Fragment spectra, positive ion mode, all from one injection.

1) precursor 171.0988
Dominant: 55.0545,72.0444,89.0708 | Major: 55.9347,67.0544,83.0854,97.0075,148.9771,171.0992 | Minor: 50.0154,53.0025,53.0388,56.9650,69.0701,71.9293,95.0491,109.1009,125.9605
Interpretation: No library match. No confident formula. By mass alone: 95.0491 C6H7O+. RT = 6.3 min

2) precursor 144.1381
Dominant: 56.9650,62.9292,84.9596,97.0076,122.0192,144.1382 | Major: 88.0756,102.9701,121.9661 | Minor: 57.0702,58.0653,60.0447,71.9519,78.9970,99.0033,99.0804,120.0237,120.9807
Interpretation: Ion formula C8H18NO+; adduct and structure open. A better scan would help confirm this. Much of the strong signal is not assigned to this ion. RT = 6.3 min

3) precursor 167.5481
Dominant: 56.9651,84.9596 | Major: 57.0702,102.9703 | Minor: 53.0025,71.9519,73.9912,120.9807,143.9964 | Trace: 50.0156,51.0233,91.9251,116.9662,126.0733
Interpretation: Reads as inorganic or metal-containing ion. RT = 6.3 min

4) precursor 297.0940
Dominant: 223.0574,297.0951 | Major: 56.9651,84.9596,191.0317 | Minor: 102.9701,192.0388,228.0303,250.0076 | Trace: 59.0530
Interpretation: Ion formula probably C12H18NaO7+. RT = 6.3 min.
Peaks: 191.0317 C8H8NaO4+ (loss of C4H10O3); 223.0574 C9H12NaO5+ (loss of C3H6O2); 297.0951 C12H18NaO7+ precursor

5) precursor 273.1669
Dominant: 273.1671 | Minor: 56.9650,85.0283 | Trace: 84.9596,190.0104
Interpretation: Ion formula C12H26NaO5+; adduct and structure open. This ion alone may not settle the call. RT = 6.3 min

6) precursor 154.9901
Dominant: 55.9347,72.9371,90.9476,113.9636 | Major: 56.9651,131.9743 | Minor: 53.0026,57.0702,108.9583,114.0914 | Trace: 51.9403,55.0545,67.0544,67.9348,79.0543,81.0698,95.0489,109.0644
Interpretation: Reads as inorganic or metal-containing ion. RT = 6.3 min

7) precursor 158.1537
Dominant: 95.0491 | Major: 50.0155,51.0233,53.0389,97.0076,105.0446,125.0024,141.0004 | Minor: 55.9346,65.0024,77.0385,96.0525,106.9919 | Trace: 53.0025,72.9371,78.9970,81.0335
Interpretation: Ion formula probably C9H20NO+. The call may need more than this one scan. Much of the strong signal is not assigned to this ion. RT = 6.3 min

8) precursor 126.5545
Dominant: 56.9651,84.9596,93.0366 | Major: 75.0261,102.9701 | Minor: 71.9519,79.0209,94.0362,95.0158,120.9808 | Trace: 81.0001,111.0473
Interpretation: Reads as inorganic or metal-containing ion. RT = 6.3 min

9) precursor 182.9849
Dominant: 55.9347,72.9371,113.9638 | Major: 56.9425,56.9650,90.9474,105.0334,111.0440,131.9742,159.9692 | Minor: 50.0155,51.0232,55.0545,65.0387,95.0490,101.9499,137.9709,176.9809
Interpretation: Reads as inorganic or metal-containing ion. RT = 6.4 min

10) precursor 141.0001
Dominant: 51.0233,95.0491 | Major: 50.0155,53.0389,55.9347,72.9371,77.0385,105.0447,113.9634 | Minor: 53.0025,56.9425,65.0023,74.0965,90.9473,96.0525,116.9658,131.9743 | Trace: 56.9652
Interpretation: Ion formula C6H5O2S+; adduct and structure open. May be an in-source fragment. Much of the strong signal is not assigned to this ion. RT = 6.4 min

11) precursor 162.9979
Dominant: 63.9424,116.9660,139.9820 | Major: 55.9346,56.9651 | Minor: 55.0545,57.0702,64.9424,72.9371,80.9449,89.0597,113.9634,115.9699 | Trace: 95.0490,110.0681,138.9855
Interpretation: Reads as inorganic or metal-containing ion. RT = 6.4 min

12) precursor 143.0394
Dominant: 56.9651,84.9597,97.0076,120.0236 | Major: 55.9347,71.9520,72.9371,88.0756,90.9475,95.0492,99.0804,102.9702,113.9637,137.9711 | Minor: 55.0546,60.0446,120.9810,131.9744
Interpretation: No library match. No confident formula. By mass alone: 95.0492 C6H7O+. RT = 6.4 min

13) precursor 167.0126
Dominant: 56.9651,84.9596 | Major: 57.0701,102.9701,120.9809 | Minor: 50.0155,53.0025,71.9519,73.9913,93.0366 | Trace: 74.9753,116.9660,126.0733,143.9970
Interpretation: Reads as inorganic or metal-containing ion. RT = 6.4 min

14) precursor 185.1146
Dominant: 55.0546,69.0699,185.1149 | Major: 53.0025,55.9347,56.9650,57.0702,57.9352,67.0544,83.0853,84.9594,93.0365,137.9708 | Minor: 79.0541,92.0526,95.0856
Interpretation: Ion formula probably C8H18NaO3+. A better scan would help confirm this. RT = 6.4 min.
Peaks: 55.0546 C4H7+ (loss of C4H11NaO3); 57.0702 C4H9+ (loss of C4H9NaO3); 67.0544 C5H7+ (loss of C3H11NaO3); 69.0699 C5H9+ (loss of C3H9NaO3); 79.0541 C6H7+ (loss of C2H11NaO3); 83.0853 C6H11+ (loss of C2H7NaO3); 95.0856 C7H11+ (loss of CH7NaO3); 185.1149 C8H18NaO3+ precursor

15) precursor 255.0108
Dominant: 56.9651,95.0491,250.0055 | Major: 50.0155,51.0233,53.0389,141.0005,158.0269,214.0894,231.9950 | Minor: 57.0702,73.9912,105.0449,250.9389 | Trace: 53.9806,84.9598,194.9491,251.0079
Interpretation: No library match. No confident formula. By mass alone: 53.0389 C4H5+, 51.0233 C4H3+. RT = 6.4 min

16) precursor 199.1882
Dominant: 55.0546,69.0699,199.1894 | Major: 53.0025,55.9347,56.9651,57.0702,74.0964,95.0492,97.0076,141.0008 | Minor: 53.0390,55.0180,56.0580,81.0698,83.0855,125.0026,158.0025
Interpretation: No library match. No confident formula. By mass alone: 74.0964 C4H12N+. RT = 6.4 min

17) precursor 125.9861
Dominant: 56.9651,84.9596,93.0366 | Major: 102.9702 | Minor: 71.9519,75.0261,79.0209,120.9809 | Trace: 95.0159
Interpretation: Reads as inorganic or metal-containing ion. RT = 6.4 min

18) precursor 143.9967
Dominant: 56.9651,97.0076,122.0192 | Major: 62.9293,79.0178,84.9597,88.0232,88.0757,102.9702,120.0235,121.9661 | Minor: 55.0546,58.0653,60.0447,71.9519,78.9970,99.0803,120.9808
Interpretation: Reads as inorganic or metal-containing ion. A better scan would help confirm this. RT = 6.4 min

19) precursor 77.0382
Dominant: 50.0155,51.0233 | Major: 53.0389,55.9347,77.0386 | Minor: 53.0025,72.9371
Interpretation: Ion formula probably C6H5+. RT = 6.4 min.
Peaks: 50.0155 C4H2+•; 51.0233 C4H3+ (loss of C2H2); 77.0386 C6H5+ precursor

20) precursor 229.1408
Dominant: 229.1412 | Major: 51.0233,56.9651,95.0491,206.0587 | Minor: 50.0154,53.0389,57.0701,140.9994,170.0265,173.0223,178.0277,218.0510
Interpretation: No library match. No confident formula. By mass alone: 57.0701 C4H9+. RT = 6.5 min

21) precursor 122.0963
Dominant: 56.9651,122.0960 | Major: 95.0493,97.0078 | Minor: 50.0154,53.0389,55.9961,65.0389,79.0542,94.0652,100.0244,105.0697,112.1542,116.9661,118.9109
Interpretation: Ion formula C8H12N+; adduct and structure open. A better scan would help confirm this. Much of the strong signal is not assigned to this ion. RT = 6.5 min

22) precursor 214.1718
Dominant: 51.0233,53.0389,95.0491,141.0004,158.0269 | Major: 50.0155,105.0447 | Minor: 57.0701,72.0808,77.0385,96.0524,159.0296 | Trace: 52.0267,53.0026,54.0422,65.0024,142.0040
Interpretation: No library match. No confident formula. RT = 6.5 min

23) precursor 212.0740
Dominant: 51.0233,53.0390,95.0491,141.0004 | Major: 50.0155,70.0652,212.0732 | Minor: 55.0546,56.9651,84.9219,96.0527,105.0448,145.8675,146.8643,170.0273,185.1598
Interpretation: Ion formula probably C10H14NO2S+. RT = 6.5 min.
Chance of each structure for C10H13NO2S [M+H]+: 1-(benzenesulfonyl)pyrrolidine, O=S(=O)(c1ccccc1)N1CCCC1 (0.44); something else (0.56)
Peaks: 50.0155 C4H2+•; 51.0233 C4H3+ (loss of C6H11NO2S); 53.0390 C4H5+ (loss of C6H9NO2S); 55.0546 C4H7+ (loss of C6H7NO2S); 70.0652 C4H8N+ (loss of C6H6O2S); 95.0491 C6H7O+ (loss of C4H7NOS); 141.0004 C6H5O2S+ (loss of C4H9N); 170.0273 C7H8NO2S+ (loss of C3H6); 212.0732 C10H14NO2S+ precursor

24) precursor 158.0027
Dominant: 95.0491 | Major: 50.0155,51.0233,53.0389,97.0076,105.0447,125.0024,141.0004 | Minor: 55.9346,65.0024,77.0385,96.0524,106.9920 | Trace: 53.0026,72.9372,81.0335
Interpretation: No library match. No confident formula. RT = 6.5 min

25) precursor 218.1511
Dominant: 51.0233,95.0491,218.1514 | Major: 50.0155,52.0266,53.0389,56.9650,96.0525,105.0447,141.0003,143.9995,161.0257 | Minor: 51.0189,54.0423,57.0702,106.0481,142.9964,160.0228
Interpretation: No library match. No confident formula. By mass alone: 95.0491 C6H7O+, 57.0702 C4H9+, 53.0389 C4H5+, 51.0233 C4H3+. RT = 6.5 min

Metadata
Species: Homo sapiens
Acquired on: Q Exactive
Clinical group: first episode psychosis
Material: plasma
Title: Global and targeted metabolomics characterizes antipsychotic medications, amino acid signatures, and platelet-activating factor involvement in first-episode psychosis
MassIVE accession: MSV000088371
